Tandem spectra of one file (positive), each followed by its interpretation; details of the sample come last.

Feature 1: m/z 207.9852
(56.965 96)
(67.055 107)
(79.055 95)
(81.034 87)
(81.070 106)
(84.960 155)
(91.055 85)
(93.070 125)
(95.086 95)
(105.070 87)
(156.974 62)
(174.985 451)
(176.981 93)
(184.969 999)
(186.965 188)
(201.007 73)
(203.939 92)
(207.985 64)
Unassigned. It comes off at 6.9 min.

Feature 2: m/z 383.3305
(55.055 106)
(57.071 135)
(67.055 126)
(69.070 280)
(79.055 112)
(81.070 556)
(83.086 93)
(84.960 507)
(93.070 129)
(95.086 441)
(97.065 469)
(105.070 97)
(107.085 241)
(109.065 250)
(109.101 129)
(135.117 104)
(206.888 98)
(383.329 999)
Low-mass fragments fit 135.117 C10H15+, 109.101 C8H13+, 107.085 C8H11+, 105.070 C8H9+, 97.065 C6H9O+, 95.086 C7H11+, 93.070 C7H9+, 83.086 C6H11+, 81.070 C6H9+, 79.055 C6H7+, 69.070 C5H9+, 67.055 C5H7+, 57.071 C4H9+, 55.055 C4H7+. It comes off at 6.3 min.

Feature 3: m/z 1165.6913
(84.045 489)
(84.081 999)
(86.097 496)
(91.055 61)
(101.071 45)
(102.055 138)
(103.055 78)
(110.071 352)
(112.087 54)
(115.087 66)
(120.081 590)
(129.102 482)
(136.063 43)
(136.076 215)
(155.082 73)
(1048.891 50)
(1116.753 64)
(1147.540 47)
Low-mass fragments fit 120.081 C8H10N+, 115.087 C5H11N2O+, 112.087 C5H10N3+, 110.071 C5H8N3+, 103.055 C8H7+, 102.055 C4H8NO2+, 91.055 C7H7+, 86.097 C5H12N+, 84.081 C5H10N+, 84.045 C4H6NO+. Possible markers: 120.081 (phenylalanine immonium), 110.071 (histidine immonium), 86.097 (leucine or isoleucine immonium). It comes off at 6.2 min.

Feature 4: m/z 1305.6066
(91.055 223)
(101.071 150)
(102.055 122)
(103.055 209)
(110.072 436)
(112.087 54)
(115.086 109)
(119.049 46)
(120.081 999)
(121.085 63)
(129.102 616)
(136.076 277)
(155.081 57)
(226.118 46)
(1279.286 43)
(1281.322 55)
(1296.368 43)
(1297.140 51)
Low-mass fragments fit 120.081 C8H10N+, 115.086 C5H11N2O+, 112.087 C5H10N3+, 110.072 C5H8N3+, 103.055 C8H7+, 102.055 C4H8NO2+, 101.071 C4H9N2O+, 91.055 C7H7+. Possible markers: 120.081 (phenylalanine immonium), 110.072 (histidine immonium), 91.055 (benzyl or tropylium). It comes off at 6.2 min.

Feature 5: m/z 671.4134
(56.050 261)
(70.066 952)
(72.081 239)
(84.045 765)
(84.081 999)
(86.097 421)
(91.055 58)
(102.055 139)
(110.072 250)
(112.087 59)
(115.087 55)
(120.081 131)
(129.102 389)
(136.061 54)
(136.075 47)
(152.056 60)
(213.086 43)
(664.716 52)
Low-mass fragments fit 120.081 C8H10N+, 115.087 C5H11N2O+, 112.087 C5H10N3+, 102.055 C4H8NO2+, 91.055 C7H7+, 86.097 C5H12N+, 84.081 C5H10N+, 84.045 C4H6NO+, 72.081 C4H10N+, 70.066 C4H8N+, 56.050 C3H6N+. Possible markers: 86.097 (leucine or isoleucine immonium), 84.081 (lysine or pipecolate immonium), 84.045 (glutamate or glutamine fragment). It comes off at 6.2 min.

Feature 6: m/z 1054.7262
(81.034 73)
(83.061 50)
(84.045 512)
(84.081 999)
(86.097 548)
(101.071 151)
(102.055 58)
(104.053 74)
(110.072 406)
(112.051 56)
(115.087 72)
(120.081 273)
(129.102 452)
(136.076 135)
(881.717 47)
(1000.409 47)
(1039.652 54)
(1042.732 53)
Low-mass fragments fit 136.076 C8H10NO+, 120.081 C8H10N+, 115.087 C5H11N2O+, 112.051 C4H6N3O+, 110.072 C5H8N3+, 102.055 C4H8NO2+, 101.071 C4H9N2O+, 86.097 C5H12N+, 84.081 C5H10N+, 84.045 C4H6NO+, 83.061 C4H7N2+, 81.034 C5H5O+. Possible markers: 120.081 (phenylalanine immonium), 110.072 (histidine immonium), 86.097 (leucine or isoleucine immonium). It comes off at 6.2 min.

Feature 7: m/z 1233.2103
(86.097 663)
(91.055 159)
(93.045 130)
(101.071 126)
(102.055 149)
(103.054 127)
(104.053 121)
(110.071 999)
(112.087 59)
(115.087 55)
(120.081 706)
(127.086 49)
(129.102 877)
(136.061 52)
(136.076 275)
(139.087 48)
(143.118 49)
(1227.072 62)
Low-mass fragments fit 120.081 C8H10N+, 115.087 C5H11N2O+, 112.087 C5H10N3+, 110.071 C5H8N3+, 103.054 C8H7+, 102.055 C4H8NO2+, 101.071 C4H9N2O+, 93.045 C5H5N2+, 91.055 C7H7+, 86.097 C5H12N+. Possible markers: 120.081 (phenylalanine immonium), 110.071 (histidine immonium), 91.055 (benzyl or tropylium). It comes off at 6.2 min.

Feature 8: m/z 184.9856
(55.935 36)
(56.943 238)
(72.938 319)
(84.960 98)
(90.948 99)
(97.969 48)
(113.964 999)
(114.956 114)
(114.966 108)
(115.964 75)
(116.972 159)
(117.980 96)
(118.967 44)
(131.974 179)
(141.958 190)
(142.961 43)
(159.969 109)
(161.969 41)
Reads as inorganic or metal-containing ion. Confidence 0.80. It comes off at 6.4 min.

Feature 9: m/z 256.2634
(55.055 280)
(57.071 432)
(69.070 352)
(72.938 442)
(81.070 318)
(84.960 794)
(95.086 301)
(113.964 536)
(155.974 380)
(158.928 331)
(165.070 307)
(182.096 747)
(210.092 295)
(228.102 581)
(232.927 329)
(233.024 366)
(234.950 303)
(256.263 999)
Low-mass fragments fit 69.070 C5H9+, 57.071 C4H9+, 55.055 C4H7+. It comes off at 6.3 min.

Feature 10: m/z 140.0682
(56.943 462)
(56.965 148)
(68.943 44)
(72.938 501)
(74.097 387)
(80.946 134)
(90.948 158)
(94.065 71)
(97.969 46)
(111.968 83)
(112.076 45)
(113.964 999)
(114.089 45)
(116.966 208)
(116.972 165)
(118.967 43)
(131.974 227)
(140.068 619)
Reads as inorganic or metal-containing ion. This scan alone may not settle the call. Confidence 0.78. It comes off at 6.5 min.

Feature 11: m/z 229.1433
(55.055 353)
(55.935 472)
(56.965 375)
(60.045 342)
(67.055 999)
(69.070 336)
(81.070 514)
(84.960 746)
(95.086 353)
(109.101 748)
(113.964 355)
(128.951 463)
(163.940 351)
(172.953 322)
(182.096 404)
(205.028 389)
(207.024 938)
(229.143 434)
Low-mass fragments fit 109.101 C8H13+, 95.086 C7H11+, 81.070 C6H9+, 69.070 C5H9+, 67.055 C5H7+, 55.055 C4H7+. It comes off at 6.7 min.

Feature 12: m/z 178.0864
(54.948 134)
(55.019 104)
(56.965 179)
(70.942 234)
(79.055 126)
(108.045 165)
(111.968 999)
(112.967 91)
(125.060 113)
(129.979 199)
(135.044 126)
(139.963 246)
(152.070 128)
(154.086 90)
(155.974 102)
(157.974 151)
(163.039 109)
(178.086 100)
Tentative composition C10H12NO2+. This scan alone may not settle the call. Some main peaks are unassigned, so the spectrum may be mixed. It comes off at 6.4 min.

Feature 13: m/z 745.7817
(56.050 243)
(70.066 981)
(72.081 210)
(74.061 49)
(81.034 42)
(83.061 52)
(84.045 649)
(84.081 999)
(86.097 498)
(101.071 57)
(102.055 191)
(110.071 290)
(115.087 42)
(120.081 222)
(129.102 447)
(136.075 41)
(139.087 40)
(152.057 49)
Low-mass fragments fit 120.081 C8H10N+, 110.071 C5H8N3+, 102.055 C4H8NO2+, 101.071 C4H9N2O+, 86.097 C5H12N+, 84.081 C5H10N+, 84.045 C4H6NO+, 83.061 C4H7N2+, 72.081 C4H10N+, 70.066 C4H8N+, 56.050 C3H6N+. Possible markers: 120.081 (phenylalanine immonium), 110.071 (histidine immonium), 86.097 (leucine or isoleucine immonium). It comes off at 6.2 min.

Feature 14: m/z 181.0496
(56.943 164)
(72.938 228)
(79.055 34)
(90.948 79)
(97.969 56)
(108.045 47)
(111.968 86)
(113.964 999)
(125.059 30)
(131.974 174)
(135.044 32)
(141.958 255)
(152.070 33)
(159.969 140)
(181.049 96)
Tentative composition C9H9O4+. This spectrum alone may not be enough to confirm it. Some main peaks are unassigned, so the spectrum may be mixed. It comes off at 6.7 min.

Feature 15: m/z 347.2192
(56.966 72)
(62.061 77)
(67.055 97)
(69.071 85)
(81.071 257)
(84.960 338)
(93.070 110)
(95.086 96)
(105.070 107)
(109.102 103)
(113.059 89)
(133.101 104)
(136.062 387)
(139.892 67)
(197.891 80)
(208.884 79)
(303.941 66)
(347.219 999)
Tentative composition C19H32NaO4+. This scan alone may not settle the call. Confidence 0.71. It comes off at 6.5 min.
Peaks:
  67.055: C5H7+
  69.071: C5H9+
  81.071: C6H9+
  93.070: C7H9+
  95.086: C7H11+
  105.070: C8H9+
  109.102: C8H13+
  113.059: C6H9O2+
  133.101: C10H13+
  347.219: C19H32NaO4+ precursor

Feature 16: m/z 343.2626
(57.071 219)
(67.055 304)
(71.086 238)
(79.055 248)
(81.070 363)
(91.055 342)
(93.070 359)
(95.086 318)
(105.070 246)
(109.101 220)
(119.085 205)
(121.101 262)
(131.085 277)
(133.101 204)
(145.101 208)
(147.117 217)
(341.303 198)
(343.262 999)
Low-mass fragments fit 147.117 C11H15+, 145.101 C11H13+, 133.101 C10H13+, 131.085 C10H11+, 121.101 C9H13+, 119.085 C9H11+, 109.101 C8H13+, 105.070 C8H9+, 95.086 C7H11+, 93.070 C7H9+, 91.055 C7H7+, 81.070 C6H9+, 79.055 C6H7+, 71.086 C5H11+, 67.055 C5H7+, 57.071 C4H9+. Possible markers: 91.055 (benzyl or tropylium). It comes off at 6.6 min.

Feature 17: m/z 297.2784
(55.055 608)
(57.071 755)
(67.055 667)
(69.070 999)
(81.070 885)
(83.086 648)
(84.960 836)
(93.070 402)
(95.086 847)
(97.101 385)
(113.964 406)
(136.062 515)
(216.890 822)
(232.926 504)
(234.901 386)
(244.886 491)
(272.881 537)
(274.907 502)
Likely formula C19H36O2 ([M+H]+, ion C19H37O2+). This scan alone may not settle the call. Confidence 0.77. It comes off at 6.3 min.
Peaks:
  55.055: C4H7+
  57.071: C4H9+
  67.055: C5H7+
  69.070: C5H9+
  81.070: C6H9+
  83.086: C6H11+
  93.070: C7H9+
  95.086: C7H11+
  97.101: C7H13+

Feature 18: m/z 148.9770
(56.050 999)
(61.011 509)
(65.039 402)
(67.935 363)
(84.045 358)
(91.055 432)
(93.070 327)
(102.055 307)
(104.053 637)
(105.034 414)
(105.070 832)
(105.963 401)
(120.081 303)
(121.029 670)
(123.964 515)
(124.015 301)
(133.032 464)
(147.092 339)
Reads as inorganic or metal-containing ion. This scan alone may not settle the call. Confidence 0.78. It comes off at 6.6 min.

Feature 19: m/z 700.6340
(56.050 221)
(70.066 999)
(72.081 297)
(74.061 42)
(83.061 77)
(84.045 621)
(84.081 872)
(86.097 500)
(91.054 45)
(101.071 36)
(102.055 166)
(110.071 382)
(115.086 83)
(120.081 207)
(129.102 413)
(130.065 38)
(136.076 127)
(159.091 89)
Low-mass fragments fit 159.091 C10H11N2+, 120.081 C8H10N+, 115.086 C5H11N2O+, 110.071 C5H8N3+, 102.055 C4H8NO2+, 86.097 C5H12N+, 84.081 C5H10N+, 84.045 C4H6NO+, 83.061 C4H7N2+, 72.081 C4H10N+, 70.066 C4H8N+, 56.050 C3H6N+. Possible markers: 120.081 (phenylalanine immonium), 110.071 (histidine immonium), 86.097 (leucine or isoleucine immonium). Formula candidates: C44H82N3O3+ (score 0.11, explains 100%). It comes off at 6.1 min.

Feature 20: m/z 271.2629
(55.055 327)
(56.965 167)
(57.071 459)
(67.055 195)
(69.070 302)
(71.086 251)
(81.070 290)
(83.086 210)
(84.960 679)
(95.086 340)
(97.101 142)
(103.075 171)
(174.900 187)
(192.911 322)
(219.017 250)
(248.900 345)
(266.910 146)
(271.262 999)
Likely formula C17H34O2 ([M+H]+, ion C17H35O2+). It comes off at 6.9 min.

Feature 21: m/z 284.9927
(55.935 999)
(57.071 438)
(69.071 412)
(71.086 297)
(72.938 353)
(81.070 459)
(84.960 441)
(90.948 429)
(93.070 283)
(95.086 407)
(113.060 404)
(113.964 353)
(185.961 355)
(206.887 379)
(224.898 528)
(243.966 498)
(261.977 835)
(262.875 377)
Reads as inorganic or metal-containing ion. Confidence 0.80. It comes off at 6.4 min.

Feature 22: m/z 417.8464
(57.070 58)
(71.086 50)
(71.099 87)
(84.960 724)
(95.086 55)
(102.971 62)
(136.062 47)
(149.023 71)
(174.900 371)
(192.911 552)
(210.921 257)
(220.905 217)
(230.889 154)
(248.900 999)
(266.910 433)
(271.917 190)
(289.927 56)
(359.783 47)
Reads as inorganic or metal-containing ion. Confidence 0.80. It comes off at 6.1 min.

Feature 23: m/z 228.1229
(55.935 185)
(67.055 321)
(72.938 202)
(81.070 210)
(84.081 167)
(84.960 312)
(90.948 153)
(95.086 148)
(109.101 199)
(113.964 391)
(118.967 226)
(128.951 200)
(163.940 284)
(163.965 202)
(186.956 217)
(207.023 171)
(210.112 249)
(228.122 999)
The ion is C11H18NO4+. This scan alone may not settle the call. It comes off at 6.1 min.

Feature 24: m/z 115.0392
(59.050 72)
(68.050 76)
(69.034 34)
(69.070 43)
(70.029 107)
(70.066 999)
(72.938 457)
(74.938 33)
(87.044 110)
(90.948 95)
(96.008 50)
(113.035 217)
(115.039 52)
Precursor loses CO to 87.044. Low-mass fragments fit 87.044 C4H7O2+, 70.029 C3H4NO+, 59.050 C3H7O+. It comes off at 6.7 min.

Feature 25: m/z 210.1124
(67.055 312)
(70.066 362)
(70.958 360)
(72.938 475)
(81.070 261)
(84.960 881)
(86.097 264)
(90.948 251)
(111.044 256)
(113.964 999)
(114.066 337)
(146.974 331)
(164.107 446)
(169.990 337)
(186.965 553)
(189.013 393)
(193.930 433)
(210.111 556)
Precursor loses CH2O2 to 164.107, C5H7NO3 to 81.070. Low-mass fragments fit 86.097 C5H12N+, 81.070 C6H9+, 70.066 C4H8N+, 67.055 C5H7+. Possible markers: 86.097 (leucine or isoleucine immonium), 70.066 (proline immonium). It comes off at 6.3 min.

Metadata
Acquired on: Q Exactive Plus
Run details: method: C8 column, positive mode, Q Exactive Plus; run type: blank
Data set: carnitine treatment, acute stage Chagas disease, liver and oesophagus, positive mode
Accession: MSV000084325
